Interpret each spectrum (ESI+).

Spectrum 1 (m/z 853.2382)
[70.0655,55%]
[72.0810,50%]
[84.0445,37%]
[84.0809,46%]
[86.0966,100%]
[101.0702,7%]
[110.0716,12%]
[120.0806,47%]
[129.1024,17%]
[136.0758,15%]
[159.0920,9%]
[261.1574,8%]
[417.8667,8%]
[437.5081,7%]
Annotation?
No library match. No formula scored well. Small ions: 159.0920 C10H11N2+, 136.0758 C8H10NO+, 129.1024 C6H13N2O+, 120.0806 C8H10N+, 110.0716 C5H8N3+, 86.0966 C5H12N+, 84.0809 C5H10N+, 84.0445 C4H6NO+, 72.0810 C4H10N+, 70.0655 C4H8N+. Commonly read as 120.0806 (phenylalanine immonium), 86.0966 (leucine or isoleucine immonium), 84.0809 (lysine or pipecolate immonium), though other structures fit. tR 5.5 min.

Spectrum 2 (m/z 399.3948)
[67.0549,7%] C5H7+
[71.0860,11%] C5H11+
[81.0702,7%] C6H9+
[83.0857,6%] C6H11+
[91.9301,6%]
[100.1121,85%] C6H14N+
[129.0547,12%]
[133.1009,7%] C10H13+
[147.0654,10%]
[209.2269,7%] C15H29+ loss of C9H22N2O2
[355.8385,8%]
[381.3856,100%] C24H49N2O+ loss of H2O
[399.3950,41%] precursor
What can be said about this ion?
Tentatively N-(6-aminohexyl)-12-hydroxyoctadecanamide, CCCCCCC(O)CCCCCCCCCCC(=O)NCCCCCCN or a related isomer (C24H50N2O2, [M+H]+). Class: Fatty Acyls. tR 5.5 min.
Ranked candidates for C24H50N2O2 [M+H]+: 0.42 N-(6-aminohexyl)-12-hydroxyoctadecanamide, CCCCCCC(O)CCCCCCCCCCC(=O)NCCCCCCN; 0.04 CCCCCCCCCCCCCCCC(O)CC(=O)NCCCCCCN (in silico); 0.54 none of these

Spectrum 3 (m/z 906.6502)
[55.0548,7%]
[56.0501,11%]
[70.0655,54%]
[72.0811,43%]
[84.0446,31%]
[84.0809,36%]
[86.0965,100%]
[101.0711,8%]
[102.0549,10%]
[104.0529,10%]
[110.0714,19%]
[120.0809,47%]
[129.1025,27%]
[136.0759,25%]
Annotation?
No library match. No formula scored well. Small ions: 136.0759 C8H10NO+, 129.1025 C6H13N2O+, 120.0809 C8H10N+, 110.0714 C5H8N3+, 102.0549 C4H8NO2+, 101.0711 C4H9N2O+, 86.0965 C5H12N+, 84.0809 C5H10N+, 84.0446 C4H6NO+, 72.0811 C4H10N+, 70.0655 C4H8N+, 56.0501 C3H6N+, 55.0548 C4H7+. Commonly read as 136.0759 (tyrosine immonium), 120.0809 (phenylalanine immonium), 110.0714 (histidine immonium), though other structures fit. tR 5.1 min.
